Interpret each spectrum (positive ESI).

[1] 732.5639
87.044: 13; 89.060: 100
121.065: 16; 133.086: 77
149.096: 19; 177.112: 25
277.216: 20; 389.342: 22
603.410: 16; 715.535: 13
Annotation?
[M+NH4]+ of C40H74O10; a weak lead is CCCCCCCCOCCOCCOCCOCCOCCOCCOCCOCCOCCOc1ccc(CCCCCCCC)cc1 or something close to it. Retention time: 6.0 min.
Peaks:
  715.535 C40H75O10+ (loss of NH3)
  603.410 C32H59O10+
  389.342 C26H45O2+
  277.216 C18H29O2+
  149.096 C10H13O+
  121.065 C8H9O+
  87.044 C4H7O2+
Possible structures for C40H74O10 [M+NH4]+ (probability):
  CC(C)(C)CC(C)(C)c1ccc(OCCOCCOCCOCCOCCOCCOCCOCCOCCO)c(C(C)(C)CC(C)(C)C)c1 0.09
  CCCCCCCCOCCOCCOCCOCCOCCOCCOCCOCCOCCOc1ccc(CCCCCCCC)cc1 0.07
  other 0.84

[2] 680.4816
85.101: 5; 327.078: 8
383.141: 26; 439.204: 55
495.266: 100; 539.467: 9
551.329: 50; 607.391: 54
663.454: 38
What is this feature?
Likely Tris(2,4-di-tert-butylphenyl)phosphate, CC(C)(C)c1ccc(OP(=O)(Oc2ccc(C(C)(C)C)cc2C(C)(C)C)Oc2ccc(C(C)(C)C)cc2C(C)(C)C)c(C(C)(C)C)c1 (C42H63O4P, [M+NH4]+). Class: Organic phosphoric acids and derivatives. Retention time: 6.0 min.
Peaks:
  663.454 C42H64O4P+ (loss of NH3)
  607.391 C38H56O4P+ (loss of C4H11N)
  551.329 C34H48O4P+
  495.266 C30H40O4P+
  439.204 C26H32O4P+
  383.141 C22H24O4P+
  327.078 C18H16O4P+
  85.101 C6H13+
Possible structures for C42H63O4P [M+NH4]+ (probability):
  Tris(2,4-di-tert-butylphenyl)phosphate, CC(C)(C)c1ccc(OP(=O)(Oc2ccc(C(C)(C)C)cc2C(C)(C)C)Oc2ccc(C(C)(C)C)cc2C(C)(C)C)c(C(C)(C)C)c1 0.83
  other 0.17

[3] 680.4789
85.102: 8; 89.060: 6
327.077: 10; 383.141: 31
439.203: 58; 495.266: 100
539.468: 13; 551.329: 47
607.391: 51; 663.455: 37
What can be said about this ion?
Likely Tris(2,4-di-tert-butylphenyl)phosphate, CC(C)(C)c1ccc(OP(=O)(Oc2ccc(C(C)(C)C)cc2C(C)(C)C)Oc2ccc(C(C)(C)C)cc2C(C)(C)C)c(C(C)(C)C)c1 (C42H63O4P, [M+NH4]+). Retention time: 6.0 min.
Peaks:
  663.455 C42H64O4P+ (loss of NH3)
  607.391 C38H56O4P+ (loss of C4H11N)
  551.329 C34H48O4P+
  495.266 C30H40O4P+
  439.203 C26H32O4P+
  383.141 C22H24O4P+
  327.077 C18H16O4P+
  85.102 C6H13+
Possible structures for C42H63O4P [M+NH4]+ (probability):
  Tris(2,4-di-tert-butylphenyl)phosphate, CC(C)(C)c1ccc(OP(=O)(Oc2ccc(C(C)(C)C)cc2C(C)(C)C)Oc2ccc(C(C)(C)C)cc2C(C)(C)C)c(C(C)(C)C)c1 0.83
  other 0.17

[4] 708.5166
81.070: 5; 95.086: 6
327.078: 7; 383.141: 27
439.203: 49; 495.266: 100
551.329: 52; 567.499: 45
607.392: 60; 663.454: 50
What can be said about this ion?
Precursor loses C2H8NO4P to 567.499. Fragments with one fitting formula: 95.086 C7H11+, 81.070 C6H9+. Retention time: 6.0 min.

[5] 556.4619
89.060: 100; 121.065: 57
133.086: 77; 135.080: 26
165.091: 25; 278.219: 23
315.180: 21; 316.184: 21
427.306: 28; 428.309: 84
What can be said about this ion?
Fragments with one fitting formula: 133.086 C6H13O3+, 121.065 C8H9O+, 89.060 C4H9O2+. Retention time: 6.1 min.

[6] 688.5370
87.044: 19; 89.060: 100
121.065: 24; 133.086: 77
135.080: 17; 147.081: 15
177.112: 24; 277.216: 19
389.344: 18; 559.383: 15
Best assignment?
Likely formula C38H70O9 ([M+NH4]+, ion C38H74NO9+). Retention time: 6.1 min.
Peaks:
  559.383 C30H55O9+
  277.216 C18H29O2+
  147.081 C10H11O+
  135.080 C9H11O+
  121.065 C8H9O+
  87.044 C4H7O2+
Possible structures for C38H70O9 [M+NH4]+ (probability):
  CCCCCCCCOCCOCCOCCOCCOCCOCCOCCOCCOc1ccc(CCCCCCCC)cc1 0.07
  CC(C)(C)CC(C)(C)c1ccc(OCCOCCOCCOCCOCCOCCOCCOCCO)c(C(C)(C)CC(C)(C)C)c1 (in silico) 0.05
  other 0.88

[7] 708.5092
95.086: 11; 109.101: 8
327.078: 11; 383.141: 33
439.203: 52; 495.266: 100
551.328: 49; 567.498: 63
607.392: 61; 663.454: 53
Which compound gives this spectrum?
Candidate ion formulas, none certain: C37H76NO7P2+ 0.51. Top candidate: [M+H]+ of C37H75NO7P2. Under C37H76NO7P2+: fragment formulas: 663.454 C35H69O7P2+, 607.392 C31H61O7P2+, 551.328 C27H53O7P2+, 495.266 C23H45O7P2+, 439.203 C19H37O7P2+, 109.101 C8H13+, 95.086 C7H11+. Precursor loses C2H7N to 663.454. Retention time: 6.1 min.

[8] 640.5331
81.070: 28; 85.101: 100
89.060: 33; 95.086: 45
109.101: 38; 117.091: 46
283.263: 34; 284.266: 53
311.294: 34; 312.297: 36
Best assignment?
Likely formula C34H70O9 ([M+NH4]+, ion C34H74NO9+). Class: Organooxygen compounds. Retention time: 6.1 min.
Peaks:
  311.294 C20H39O2+
  283.263 C18H35O2+
  117.091 C6H13O2+
  109.101 C8H13+
  95.086 C7H11+
  85.101 C6H13+
  81.070 C6H9+
Possible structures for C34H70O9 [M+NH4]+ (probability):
  CCCCCCCCCCOCC(C)OCC(C)OCC(C)OCC(C)OCC(C)OCC(C)OCC(C)OCC(C)O (in silico) 0.15
  CCCCCCCCCCCCOCC(C)OCC(C)OCC(C)OCC(C)OCC(C)OCC(C)OCCOCCO 0.04
  other 0.81

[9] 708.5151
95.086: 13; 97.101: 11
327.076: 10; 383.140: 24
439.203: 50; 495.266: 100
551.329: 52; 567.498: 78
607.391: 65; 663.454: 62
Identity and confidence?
Precursor loses C2H8NO4P to 567.498. Fragments with one fitting formula: 97.101 C7H13+, 95.086 C7H11+. Retention time: 6.1 min.

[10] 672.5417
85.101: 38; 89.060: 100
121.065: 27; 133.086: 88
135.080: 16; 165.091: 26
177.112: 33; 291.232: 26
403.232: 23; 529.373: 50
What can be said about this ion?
[M+NH4]+ of C38H70O8; a weak lead is CCCCCCCCCCCCCCCCCCc1ccc(OCCOCCOCCOCCOCCOCCOCCO)cc1 or something close to it. Retention time: 6.3 min.
Peaks:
  529.373 C29H53O8+
  403.232 C20H35O8+
  291.232 C19H31O2+
  165.091 C10H13O2+
  135.080 C9H11O+
  121.065 C8H9O+
  85.101 C6H13+
Possible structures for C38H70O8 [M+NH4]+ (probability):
  CCCCCCCCCCCCCCCCCCc1ccc(OCCOCCOCCOCCOCCOCCOCCO)cc1 0.23
  CCCCCCCCCOCCOCCOCCOCCOCCOCCOCCOc1ccc(CCCCCCCCC)cc1 (in silico) 0.03
  other 0.74

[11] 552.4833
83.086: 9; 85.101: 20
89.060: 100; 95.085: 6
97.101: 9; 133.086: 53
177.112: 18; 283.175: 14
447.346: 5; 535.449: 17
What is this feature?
[M+NH4]+ of C30H62O7; a weak lead is CCCCCCCCCCCCCCCCCCOCCOCCOCCOCCOCCOCCO or something close to it. Retention time: 6.3 min.
Peaks:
  283.175 C12H27O7+
  97.101 C7H13+
  95.085 C7H11+
  85.101 C6H13+
  83.086 C6H11+
Possible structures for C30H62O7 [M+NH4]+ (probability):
  CCCCCCCCCCCCCCCCCCOCCOCCOCCOCCOCCOCCO 0.64
  other 0.36

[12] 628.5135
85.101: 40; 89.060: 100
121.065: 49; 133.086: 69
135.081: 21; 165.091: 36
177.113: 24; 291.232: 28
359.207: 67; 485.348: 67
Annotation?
[M+NH4]+ of C36H66O7; a weak lead is CCCCCCCCCCCCCCCCCCc1ccc(OCCOCCOCCOCCOCCOCCO)cc1 or something close to it. Retention time: 6.3 min.
Peaks:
  485.348 C27H49O7+
  359.207 C18H31O7+
  291.232 C19H31O2+
  165.091 C10H13O2+
  135.081 C9H11O+
  121.065 C8H9O+
  85.101 C6H13+
Possible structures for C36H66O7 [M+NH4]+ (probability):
  CCCCCCCCCCCCCCCCCCc1ccc(OCCOCCOCCOCCOCCOCCO)cc1 0.32
  other 0.68

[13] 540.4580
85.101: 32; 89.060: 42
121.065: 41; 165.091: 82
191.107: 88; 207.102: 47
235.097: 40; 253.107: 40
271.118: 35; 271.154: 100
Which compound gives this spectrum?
Fragments with one fitting formula: 89.060 C4H9O2+, 85.101 C6H13+. Retention time: 6.3 min.

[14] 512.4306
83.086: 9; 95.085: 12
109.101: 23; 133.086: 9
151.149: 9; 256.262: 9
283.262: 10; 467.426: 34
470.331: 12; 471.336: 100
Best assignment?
Fragments with one fitting formula: 151.149 C11H19+, 109.101 C8H13+, 95.085 C7H11+, 83.086 C6H11+. Retention time: 6.3 min.

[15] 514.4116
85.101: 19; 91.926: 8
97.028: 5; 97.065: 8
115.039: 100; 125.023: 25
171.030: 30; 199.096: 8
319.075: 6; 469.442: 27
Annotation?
Likely formula C29H52O6 ([M+NH4]+, ion C29H56NO6+). Retention time: 6.4 min.
Peaks:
  199.096 C10H15O4+
  171.030 C7H7O5+
  125.023 C6H5O3+
  115.039 C5H7O3+
  97.065 C6H9O+
  97.028 C5H5O2+
  85.101 C6H13+

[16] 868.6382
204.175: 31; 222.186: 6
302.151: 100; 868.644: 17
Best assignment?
Tentative composition C43H91NNaO14+. This ion alone may not settle the call. Retention time: 6.4 min.
Peaks:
  868.644 C43H91NNaO14+ (precursor)
  222.186 C14H24NO+
  204.175 C14H22N+

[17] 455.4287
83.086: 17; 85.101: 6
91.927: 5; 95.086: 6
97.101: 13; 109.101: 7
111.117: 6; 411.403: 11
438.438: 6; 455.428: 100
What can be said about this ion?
Fragments with one fitting formula: 111.117 C8H15+, 109.101 C8H13+, 97.101 C7H13+, 95.086 C7H11+, 85.101 C6H13+, 83.086 C6H11+. Retention time: 6.4 min.

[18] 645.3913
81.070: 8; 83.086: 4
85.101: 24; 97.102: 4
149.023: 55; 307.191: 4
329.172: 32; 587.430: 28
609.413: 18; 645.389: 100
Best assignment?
Precursor loses HCl to 609.413. Fragments with one fitting formula: 97.102 C7H13+, 85.101 C6H13+, 83.086 C6H11+, 81.070 C6H9+. Retention time: 6.4 min.

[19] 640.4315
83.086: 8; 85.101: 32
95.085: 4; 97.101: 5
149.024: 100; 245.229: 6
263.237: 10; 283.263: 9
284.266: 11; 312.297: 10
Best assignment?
Fragments with one fitting formula: 85.101 C6H13+, 83.086 C6H11+. Retention time: 6.5 min.

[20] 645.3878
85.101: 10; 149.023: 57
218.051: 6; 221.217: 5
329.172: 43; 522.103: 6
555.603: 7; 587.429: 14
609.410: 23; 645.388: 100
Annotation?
Precursor loses HCl to 609.410. Fragments with one fitting formula: 85.101 C6H13+. Retention time: 6.5 min.

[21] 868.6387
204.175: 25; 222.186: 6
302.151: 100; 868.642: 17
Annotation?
Tentative composition C43H91NNaO14+. This ion alone may not settle the call. Retention time: 6.5 min.
Peaks:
  868.642 C43H91NNaO14+ (precursor)
  222.186 C14H24NO+
  204.175 C14H22N+

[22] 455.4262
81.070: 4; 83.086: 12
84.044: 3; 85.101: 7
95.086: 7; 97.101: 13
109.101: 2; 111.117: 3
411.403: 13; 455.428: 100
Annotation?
Fragments with one fitting formula: 111.117 C8H15+, 109.101 C8H13+, 97.101 C7H13+, 95.086 C7H11+, 85.101 C6H13+, 84.044 C4H6NO+, 83.086 C6H11+, 81.070 C6H9+. Retention time: 6.5 min.

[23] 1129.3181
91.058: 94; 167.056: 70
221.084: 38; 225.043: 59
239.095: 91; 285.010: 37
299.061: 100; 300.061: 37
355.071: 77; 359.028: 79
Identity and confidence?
Likely siloxane background ion. Retention time: 6.6 min.

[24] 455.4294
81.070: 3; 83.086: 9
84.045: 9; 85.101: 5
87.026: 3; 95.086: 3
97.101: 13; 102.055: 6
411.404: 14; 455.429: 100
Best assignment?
Fragments with one fitting formula: 102.055 C4H8NO2+, 97.101 C7H13+, 95.086 C7H11+, 85.101 C6H13+, 84.045 C4H6NO+, 83.086 C6H11+, 81.070 C6H9+. Retention time: 6.6 min.

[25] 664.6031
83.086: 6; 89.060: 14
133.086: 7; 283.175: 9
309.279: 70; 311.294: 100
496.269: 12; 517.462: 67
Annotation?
Fragments with one fitting formula: 89.060 C4H9O2+, 83.086 C6H11+. Retention time: 6.6 min.

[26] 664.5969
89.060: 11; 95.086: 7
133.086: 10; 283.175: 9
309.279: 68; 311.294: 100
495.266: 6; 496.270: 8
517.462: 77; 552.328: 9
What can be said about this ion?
Fragments with one fitting formula: 133.086 C6H13O3+, 95.086 C7H11+, 89.060 C4H9O2+. Retention time: 6.6 min.

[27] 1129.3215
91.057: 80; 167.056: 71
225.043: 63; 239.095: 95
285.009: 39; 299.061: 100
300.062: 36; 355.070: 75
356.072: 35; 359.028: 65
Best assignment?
Likely siloxane background ion. Retention time: 6.6 min.

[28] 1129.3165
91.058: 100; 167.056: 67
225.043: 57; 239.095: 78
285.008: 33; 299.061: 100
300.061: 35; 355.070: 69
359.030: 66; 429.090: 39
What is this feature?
Likely siloxane background ion. Retention time: 6.6 min.

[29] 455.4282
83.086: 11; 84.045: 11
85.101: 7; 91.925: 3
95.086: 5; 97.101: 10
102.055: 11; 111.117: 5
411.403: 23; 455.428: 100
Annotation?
Fragments with one fitting formula: 111.117 C8H15+, 102.055 C4H8NO2+, 97.101 C7H13+, 95.086 C7H11+, 85.101 C6H13+, 84.045 C4H6NO+, 83.086 C6H11+. Retention time: 6.7 min.

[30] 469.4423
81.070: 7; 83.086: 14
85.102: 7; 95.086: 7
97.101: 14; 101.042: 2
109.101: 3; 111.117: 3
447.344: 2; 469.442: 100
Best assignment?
Fragments with one fitting formula: 111.117 C8H15+, 109.101 C8H13+, 97.101 C7H13+, 95.086 C7H11+, 85.102 C6H13+, 83.086 C6H11+, 81.070 C6H9+. Retention time: 6.7 min.

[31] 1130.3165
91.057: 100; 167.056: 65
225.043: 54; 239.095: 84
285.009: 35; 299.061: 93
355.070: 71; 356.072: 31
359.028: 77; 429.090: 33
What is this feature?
Likely siloxane background ion. Retention time: 6.7 min.

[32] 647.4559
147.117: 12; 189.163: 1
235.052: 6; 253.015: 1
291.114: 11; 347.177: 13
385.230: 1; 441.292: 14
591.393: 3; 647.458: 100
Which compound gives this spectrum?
[M+H]+ of C42H63O3P; best candidate, uncertain: Irgafos 168, CC(C)(C)c1ccc(OP(Oc2ccc(C(C)(C)C)cc2C(C)(C)C)Oc2ccc(C(C)(C)C)cc2C(C)(C)C)c(C(C)(C)C)c1. Class: Benzene and substituted derivatives. Retention time: 6.7 min.
Peaks:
  647.458 C42H64O3P+ (precursor)
  347.177 C20H28O3P+
  291.114 C16H20O3P+
  235.052 C12H12O3P+
  189.163 C14H21+
  147.117 C11H15+
Possible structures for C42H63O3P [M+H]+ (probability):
  Irgafos 168, CC(C)(C)c1ccc(OP(Oc2ccc(C(C)(C)C)cc2C(C)(C)C)Oc2ccc(C(C)(C)C)cc2C(C)(C)C)c(C(C)(C)C)c1 0.61
  tris(3,5-ditert-butylphenyl) phosphite, CC(C)(C)c1cc(OP(Oc2cc(C(C)(C)C)cc(C(C)(C)C)c2)Oc2cc(C(C)(C)C)cc(C(C)(C)C)c2)cc(C(C)(C)C)c1 0.04
  other 0.35

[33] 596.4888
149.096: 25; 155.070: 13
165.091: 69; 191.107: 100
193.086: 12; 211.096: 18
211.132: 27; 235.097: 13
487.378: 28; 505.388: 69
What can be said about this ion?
Likely formula C35H62O6 ([M+NH4]+, ion C35H66NO6+). Retention time: 6.7 min.
Peaks:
  235.097 C13H15O4+
  211.132 C12H19O3+
  211.096 C11H15O4+
  193.086 C11H13O3+
  191.107 C12H15O2+
  165.091 C10H13O2+
  155.070 C8H11O3+
  149.096 C10H13O+
Possible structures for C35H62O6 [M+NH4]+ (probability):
  CCCCCCCCCCCCCCCCCCOC(=O)CC1OC2OC3(C)CCC4C(C)CCC(C1C)C24OO3 0.28
  CCCCCCCCCOc1c(O)c(OC(=O)O)c(CCCCC)c(CCCCC)c1OCCCCCCCCC 0.06
  other 0.66

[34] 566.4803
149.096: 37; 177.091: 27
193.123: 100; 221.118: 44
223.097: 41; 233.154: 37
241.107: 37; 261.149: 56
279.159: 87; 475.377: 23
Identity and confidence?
Likely formula C34H60O5 ([M+NH4]+, ion C34H64NO5+). This scan alone may not settle the call. Retention time: 6.8 min.
Peaks:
  279.159 C16H23O4+
  261.149 C16H21O3+
  241.107 C12H17O5+
  233.154 C15H21O2+
  223.097 C12H15O4+
  221.118 C13H17O3+
  193.123 C12H17O2+
  177.091 C11H13O2+
  149.096 C10H13O+

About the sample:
Organism or sample type: Amycolatopsis
Mass spectrometer: Q-Exactive
Preparation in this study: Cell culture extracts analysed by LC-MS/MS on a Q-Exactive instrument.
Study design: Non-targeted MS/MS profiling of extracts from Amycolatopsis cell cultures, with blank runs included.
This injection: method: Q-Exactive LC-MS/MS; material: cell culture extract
Data set: Amycolatopsis Extracts
Tags: Amycolatopsis, LC-MS/MS, extracts
Accession: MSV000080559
